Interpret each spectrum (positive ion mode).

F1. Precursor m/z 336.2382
95.0492 451 [C6H7O+]
95.0859 269 [C7H11+]
99.0440 535 [C5H7O2+]
101.0599 1000 [C5H9O2+]
109.0649 538 [C7H9O+]
111.0805 272 [C7H11O+]
113.0599 591 [C6H9O2+]
119.0857 266 [C9H11+]
123.0808 278
139.0755 531 [C8H11O2+]
149.0963 295
153.0911 325 [C9H13O2+]
165.0913 286 [C10H13O2+]
167.1074 324 [C10H15O2+]
191.1069 271
205.1227 300 [C13H17O2+]
209.1172 368
247.1362 391
265.1438 447
301.1165 788
301.1460 461
319.1555 787
What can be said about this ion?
Likely formula C16H30O6 ([M+NH4]+, ion C16H34NO6+). A better scan would help confirm this. (p = 0.82). Retention 427 s.

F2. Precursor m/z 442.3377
81.0701 27
89.0599 30
95.0491 31
95.0858 31
97.0650 30
99.0442 95 [C5H7O2+]
99.0806 62 [C6H11O+]
101.0963 29
107.0855 34
109.0652 53 [C7H9O+]
109.1014 34
115.0754 84 [C6H11O2+]
117.0911 1000 [C6H13O2+]
153.0914 39
165.0911 33
167.1067 44 [C10H15O2+]
175.1330 433 [C9H19O3+]
183.1014 44 [C10H15O3+]
233.1749 156 [C12H25O4+]
251.1856 64 [C12H27O5+]
291.2156 26
425.3110 145 [C21H45O8+ (loss of NH3)]
What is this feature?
[M+NH4]+ of C21H44O8; probably PPG (7), CC(O)COC(C)COC(C)COC(C)COC(C)COC(C)COC(C)CO or a near isomer. (p = 0.80). Retention 428 s.
Ranked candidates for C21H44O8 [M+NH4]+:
- 0.44 PPG (7), CC(O)COC(C)COC(C)COC(C)COC(C)COC(C)COC(C)CO
- 0.10 OCCCOCCCOCCCOCCCOCCCOCCCOCCCO
- 0.07 CC(O)COCC(C)OCC(C)OCC(C)OCC(C)OCC(C)OCC(C)O
- 0.39 other

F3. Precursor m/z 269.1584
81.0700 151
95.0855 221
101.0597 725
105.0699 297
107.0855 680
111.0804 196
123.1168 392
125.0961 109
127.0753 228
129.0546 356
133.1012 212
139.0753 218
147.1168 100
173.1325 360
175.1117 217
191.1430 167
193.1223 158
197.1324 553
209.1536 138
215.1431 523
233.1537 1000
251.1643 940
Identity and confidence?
Small ions: 147.1168 C11H15+, 127.0753 C7H11O2+, 125.0961 C8H13O+, 123.1168 C9H15+, 111.0804 C7H11O+, 107.0855 C8H11+, 105.0699 C8H9+, 101.0597 C5H9O2+, 95.0855 C7H11+, 81.0700 C6H9+. Retention 428 s.

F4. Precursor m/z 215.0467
81.0701 162 [C6H9+]
91.0543 96 [C7H7+]
95.0492 116 [C6H7O+]
95.0856 247 [C7H11+]
96.0889 134
98.9841 91 [H4O4P+]
105.0699 89 [C8H9+]
107.0492 88 [C7H7O+]
107.0856 83 [C8H11+]
115.0543 160 [C9H7+ (loss of H5O4P)]
117.0699 210 [C9H9+ (loss of H3PO4)]
119.0857 107 [C9H11+ (loss of HO4P)]
133.1010 86
157.1015 132
161.1328 126
162.1358 103
173.0960 140
175.0156 1000 [C6H8O4P+ (loss of C3H4)]
187.0156 938 [C7H8O4P+ (loss of C2H4)]
197.1327 140
205.0262 123
215.0470 806 [C9H12O4P+ precursor]
Annotation?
Likely formula C9H11O4P ([M+H]+, ion C9H12O4P+). (p = 0.87). Retention 434 s.

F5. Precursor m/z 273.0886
95.0492 25
95.0856 28
98.9843 69 [H4O4P+]
105.0371 25
107.0491 43 [C7H7O+]
109.1012 20
115.0543 67 [C9H7+]
117.0699 130 [C9H9+]
135.0806 34
151.1483 31
175.0156 533 [C6H8O4P+ (loss of C6H10O)]
187.0156 639 [C7H8O4P+ (loss of C5H10O)]
197.0365 35
205.0263 79 [C7H10O5P+ (loss of C5H8)]
215.0469 1000 [C9H12O4P+ (loss of C3H6O)]
255.1779 53
273.0879 28 [C12H18O5P+ precursor]
What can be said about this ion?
Tentative composition C12H18O5P+. (p = 0.78). Retention 435 s.

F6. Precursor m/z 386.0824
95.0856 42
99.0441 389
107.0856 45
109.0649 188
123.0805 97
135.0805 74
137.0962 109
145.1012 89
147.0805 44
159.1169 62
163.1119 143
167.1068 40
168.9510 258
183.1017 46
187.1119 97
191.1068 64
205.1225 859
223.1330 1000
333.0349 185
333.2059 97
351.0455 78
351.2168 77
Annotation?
Small ions: 163.1119 C11H15O+, 159.1169 C12H15+, 145.1012 C11H13+, 137.0962 C9H13O+, 135.0805 C9H11O+, 109.0649 C7H9O+, 99.0441 C5H7O2+. Formula candidates: C17H21ClNO5S+, score 0.14. Retention 435 s.

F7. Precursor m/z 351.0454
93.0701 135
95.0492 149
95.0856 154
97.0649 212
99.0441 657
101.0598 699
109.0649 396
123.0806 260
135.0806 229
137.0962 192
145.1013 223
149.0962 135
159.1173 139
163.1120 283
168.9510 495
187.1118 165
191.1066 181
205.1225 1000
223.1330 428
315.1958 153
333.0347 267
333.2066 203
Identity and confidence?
Losses from the precursor: H2O to 333.0347. Small ions: 145.1013 C11H13+, 137.0962 C9H13O+, 135.0806 C9H11O+, 109.0649 C7H9O+, 101.0598 C5H9O2+, 99.0441 C5H7O2+, 97.0649 C6H9O+, 95.0856 C7H11+, 95.0492 C6H7O+, 93.0701 C7H9+. Retention 438 s.

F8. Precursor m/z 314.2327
95.0492 305 [C6H7O+]
95.0856 198 [C7H11+]
99.0442 320 [C5H7O2+]
133.1013 189
137.0599 368 [C8H9O2+]
167.1069 191 [C10H15O2+]
179.1069 407
181.0862 282
183.1020 204 [C10H15O3+]
197.1172 746 [C11H17O3+]
203.1435 178 [C14H19O+]
233.1537 261 [C15H21O2+ (loss of C2H11NO2)]
251.1278 273
251.1646 289 [C15H23O3+ (loss of C2H9NO)]
261.1488 233
269.1799 187
279.1231 1000
279.1590 350
279.1955 304 [C17H27O3+ (loss of H2O + NH3)]
297.1336 899
297.1698 330
314.2317 393 [C17H32NO4+ precursor]
Which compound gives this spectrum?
Tentative composition C17H32NO4+. A better scan would help confirm this. (p = 0.80). Retention 438 s.

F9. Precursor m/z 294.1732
77.0058 42 [C2H5OS+]
88.0394 28
100.0757 33
121.0318 540 [C4H9O2S+]
130.1591 55 [C8H20N+]
144.1020 73 [C7H14NO2+]
156.1384 296 [C9H18NO+]
174.1490 41 [C9H20NO2+]
200.1645 1000 [C11H22NO2+ (loss of C2H6O2S)]
294.1738 22 [C13H28NO4S+ precursor]
What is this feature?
Likely formula C13H27NO4S ([M+H]+, ion C13H28NO4S+). (p = 0.85). Retention 439 s.

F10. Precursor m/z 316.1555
99.0441 54 [C5H7O2+]
107.0855 18 [C8H11+]
108.0784 33 [C5H11NNa+]
109.0649 21 [C7H9O+]
111.0803 16 [C7H11O+]
116.9980 20 [C2H6NaO2S+]
123.0806 16
143.0139 69 [C4H8NaO2S+]
167.1069 21 [C10H15O2+]
183.1017 28 [C10H15O3+]
200.1646 29 [C11H22NO2+]
205.1226 17
222.1467 269 [C11H21NNaO2+ (loss of C2H6O2S)]
223.1333 31
231.1384 35
249.1489 50
253.1813 21
267.1597 37
271.1214 137
272.1293 112 [C11H23NNaO3S+ (loss of C2H4O)]
281.1748 24
316.1556 1000 [C13H27NNaO4S+ precursor]
Which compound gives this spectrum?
Tentative composition C13H27NNaO4S+. (p = 0.75). Retention 440 s.

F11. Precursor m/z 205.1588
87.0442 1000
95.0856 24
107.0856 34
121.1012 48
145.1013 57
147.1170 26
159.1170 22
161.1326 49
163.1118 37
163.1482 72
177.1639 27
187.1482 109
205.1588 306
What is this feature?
Composition C14H21O+; not identified further. Much of the strong signal is not assigned to this ion. Retention 445 s.

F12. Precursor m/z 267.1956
107.0855 56 [C8H11+]
119.0856 62 [C9H11+]
121.1012 67
133.1012 103
143.0856 54 [C11H11+]
147.1169 97 [C11H15+]
149.0962 68
157.1013 109
161.1325 65 [C12H17+]
171.1169 141 [C13H15+ (loss of C3H12O3)]
173.1326 100 [C13H17+ (loss of C3H10O3)]
175.1118 133
187.1482 61 [C14H19+ (loss of C2H8O3)]
189.1275 73 [C13H17O+ (loss of C3H10O2)]
189.1638 82 [C14H21+ (loss of C2H6O3)]
193.0682 1000
207.0840 88
213.1638 861 [C16H21+ (loss of 3 H2O)]
231.1744 347 [C16H23O+ (loss of 2 H2O)]
249.1303 307
249.1849 686 [C16H25O2+ (loss of H2O)]
267.1958 956 [C16H27O3+ precursor]
Best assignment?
Likely formula C16H26O3 ([M+H]+, ion C16H27O3+). (p = 0.89). Retention 448 s.

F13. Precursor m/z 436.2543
83.0493 41 [C5H7O+]
101.0598 230 [C5H9O2+]
111.0441 361 [C6H7O2+]
129.0546 567 [C6H9O3+]
147.0652 543 [C6H11O4+]
183.1017 160 [C10H15O3+]
201.1122 1000 [C10H17O4+]
311.1492 28
329.1596 128
347.1704 27
401.2177 64 [C20H33O8+ (loss of H2O + NH3)]
Which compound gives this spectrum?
Tentatively (AA-BD)2 linear, O=C(O)CCCCC(=O)OCCCCOC(=O)CCCCC(=O)OCCCCO (C20H34O9, [M+NH4]+). (p = 0.63). Retention 450 s.
Ranked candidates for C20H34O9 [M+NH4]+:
- 0.63 (AA-BD)2 linear, O=C(O)CCCCC(=O)OCCCCOC(=O)CCCCC(=O)OCCCCO
- 0.37 other

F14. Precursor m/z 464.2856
85.0653 181 [C5H9O+]
95.0495 147 [C6H7O+]
97.0653 139 [C6H9O+]
99.0440 294 [C5H7O2+]
101.0602 186 [C5H9O2+]
107.0859 131 [C8H11+]
109.0648 243 [C7H9O+]
111.0442 248 [C6H7O2+]
123.0806 115
125.0969 129 [C8H13O+]
129.0546 480 [C6H9O3+]
133.1017 123
135.0809 170 [C9H11O+]
145.1012 118 [C11H13+]
147.0653 459 [C6H11O4+]
149.0969 129
167.1072 172 [C10H15O2+]
183.1014 247 [C10H15O3+]
201.1121 1000 [C10H17O4+]
329.1590 245
383.1823 114
401.2176 208 [C20H33O8+ (loss of C2H9NO)]
Identity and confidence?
Likely formula C22H38O9 ([M+NH4]+, ion C22H42NO9+). (p = 0.83). Retention 450 s.

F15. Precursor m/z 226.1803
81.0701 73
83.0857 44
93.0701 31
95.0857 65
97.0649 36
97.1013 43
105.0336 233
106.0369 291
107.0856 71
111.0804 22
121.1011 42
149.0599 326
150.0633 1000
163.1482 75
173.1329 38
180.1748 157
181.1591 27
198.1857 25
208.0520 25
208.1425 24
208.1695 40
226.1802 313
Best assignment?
Composition C13H24NO2+; not identified further. A better scan would help confirm this. Much of the strong signal is not assigned to this ion. Retention 451 s.

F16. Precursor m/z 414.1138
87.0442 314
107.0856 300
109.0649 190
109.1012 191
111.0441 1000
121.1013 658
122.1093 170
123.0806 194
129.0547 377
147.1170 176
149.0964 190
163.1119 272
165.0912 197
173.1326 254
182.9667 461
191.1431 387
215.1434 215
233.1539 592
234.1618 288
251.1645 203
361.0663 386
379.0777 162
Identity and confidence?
Losses from the precursor: H2O + NH3 to 379.0777. Small ions: 173.1326 C13H17+, 165.0912 C10H13O2+, 163.1119 C11H15O+, 147.1170 C11H15+, 129.0547 C6H9O3+, 111.0441 C6H7O2+, 109.1012 C8H13+, 109.0649 C7H9O+, 107.0856 C8H11+, 87.0442 C4H7O2+. Formula candidates: C19H25ClNO5S+, score 0.12. Retention 452 s.

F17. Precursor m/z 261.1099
93.0700 45 [C7H9+]
95.0856 57 [C7H11+]
99.0441 37 [C5H7O2+]
105.0700 55 [C8H9+]
107.0855 45 [C8H11+]
109.0650 43 [C7H9O+]
119.0855 57 [C9H11+]
121.1014 41
133.1010 51
135.0804 36 [C9H11O+]
145.1013 61 [C11H13+]
157.1014 38 [C12H13+]
159.1172 47 [C12H15+]
161.1327 44
185.1329 53
201.0911 56 [C13H13O2+ (loss of H5NaO2)]
203.1435 72
215.1436 45
243.1006 38
243.1382 69
243.1752 68
261.1102 1000 [C13H18NaO4+ precursor]
Identity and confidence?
Likely formula C13H18O4 ([M+Na]+, ion C13H18NaO4+). A better scan would help confirm this. (p = 0.83). Retention 453 s.

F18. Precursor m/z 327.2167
79.0545 29
81.0702 35
83.0493 212 [C5H7O+]
85.0649 56 [C5H9O+]
93.0700 91 [C7H9+]
95.0493 64 [C6H7O+]
95.0856 135 [C7H11+]
97.0649 315 [C6H9O+]
99.0441 127 [C5H7O2+]
107.0856 65 [C8H11+]
109.0649 142 [C7H9O+]
109.1013 78 [C8H13+]
111.0806 27
119.0856 45 [C9H11+]
121.1013 41
125.0962 61 [C8H13O+]
127.0754 108 [C7H11O2+]
137.0962 200 [C9H13O+]
139.1118 589 [C9H15O+]
155.1068 1000 [C9H15O2+]
291.1952 45 [C18H27O3+ (loss of 2 H2O)]
309.2109 56
Annotation?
Likely formula C18H30O5 ([M+H]+, ion C18H31O5+). (p = 0.86). Retention 453 s.

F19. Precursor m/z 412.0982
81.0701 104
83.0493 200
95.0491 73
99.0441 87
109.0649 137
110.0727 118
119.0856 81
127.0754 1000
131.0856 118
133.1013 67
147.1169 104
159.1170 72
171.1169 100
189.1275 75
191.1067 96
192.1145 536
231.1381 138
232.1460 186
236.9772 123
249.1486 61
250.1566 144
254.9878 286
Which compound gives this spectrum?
Small ions: 171.1169 C13H15+, 159.1170 C12H15+, 147.1169 C11H15+, 131.0856 C10H11+, 127.0754 C7H11O2+, 119.0856 C9H11+, 109.0649 C7H9O+, 99.0441 C5H7O2+, 95.0491 C6H7O+, 83.0493 C5H7O+, 81.0701 C6H9+. Formula candidates: C12H24NNaO11P+, score 0.15; C19H23ClNO5S+, score 0.10. Retention 454 s.

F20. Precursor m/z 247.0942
93.0699 131 [C7H9+]
95.0493 103 [C6H7O+]
95.0855 81 [C7H11+]
107.0856 66 [C8H11+]
109.0649 184 [C7H9O+]
111.0805 74 [C7H11O+]
123.0442 279 [C7H7O2+]
123.0805 133
124.0870 850
133.1011 68
137.0598 510 [C8H9O2+]
137.0961 123 [C9H13O+]
145.1013 70 [C11H13+]
159.1169 74
179.0890 145
187.1118 88
189.0912 65 [C12H13O2+ (loss of H3NaO2)]
201.1274 62
205.1225 78
229.0707 74
229.1222 146
247.0947 1000 [C12H16NaO4+ precursor]
What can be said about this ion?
Likely formula C12H16O4 ([M+Na]+, ion C12H16NaO4+). A better scan would help confirm this. (p = 0.81). Retention 455 s.

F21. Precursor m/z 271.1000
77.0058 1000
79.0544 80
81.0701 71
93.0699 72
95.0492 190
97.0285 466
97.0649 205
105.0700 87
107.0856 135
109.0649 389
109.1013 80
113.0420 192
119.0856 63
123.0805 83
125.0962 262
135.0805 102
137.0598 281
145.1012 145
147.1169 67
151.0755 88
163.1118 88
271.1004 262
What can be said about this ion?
Formula candidates: C13H19O4S+, score 0.87. The first would be C13H18O4S as [M+H]+. Assuming C13H19O4S+: fragments: 163.1118 C11H15O+, 151.0755 C9H11O2+, 147.1169 C11H15+, 145.1012 C11H13+, 137.0598 C8H9O2+, 135.0805 C9H11O+, 125.0962 C8H13O+, 119.0856 C9H11+, 113.0420 C6H9S+, 109.1013 C8H13+, 109.0649 C7H9O+, 107.0856 C8H11+, 105.0700 C8H9+, 97.0649 C6H9O+, 97.0285 C5H5O2+, 95.0492 C6H7O+, 93.0699 C7H9+, 81.0701 C6H9+, 79.0544 C6H7+, 77.0058 C2H5OS+. Retention 456 s.

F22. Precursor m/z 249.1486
105.0700 656 [C8H9+]
107.0856 390 [C8H11+]
109.0648 329 [C7H9O+]
112.0758 1000
113.0792 964
119.0856 426 [C9H11+]
121.0649 324 [C8H9O+]
121.1013 364
131.0856 376 [C10H11+]
145.1014 844 [C11H13+]
147.1169 460 [C11H15+]
149.0962 320
161.1326 365 [C12H17+ (loss of C3H4O3)]
171.1172 346 [C13H15+ (loss of C2H6O3)]
173.0822 830
173.0964 840 [C12H13O+ (loss of C3H8O2)]
189.1275 643 [C13H17O+ (loss of C2H4O2)]
191.1068 615 [C12H15O2+ (loss of C3H6O)]
203.1433 427 [C14H19O+ (loss of CH2O2)]
213.1275 324 [C15H17O+ (loss of 2 H2O)]
231.1381 891 [C15H19O2+ (loss of H2O)]
249.1496 887 [C15H21O3+ precursor]
Best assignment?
Likely formula C15H20O3 ([M+H]+, ion C15H21O3+). (p = 0.85). Retention 456 s.

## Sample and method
Source given for the study: environmental samples
Instrument: Q Exactive
Study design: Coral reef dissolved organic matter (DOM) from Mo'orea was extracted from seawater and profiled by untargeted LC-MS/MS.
Method: Q Exactive LC-MS/MS, PPL extract
Material: seawater DOM (PPL extract)
Setting: coral reef, Mo'orea
Data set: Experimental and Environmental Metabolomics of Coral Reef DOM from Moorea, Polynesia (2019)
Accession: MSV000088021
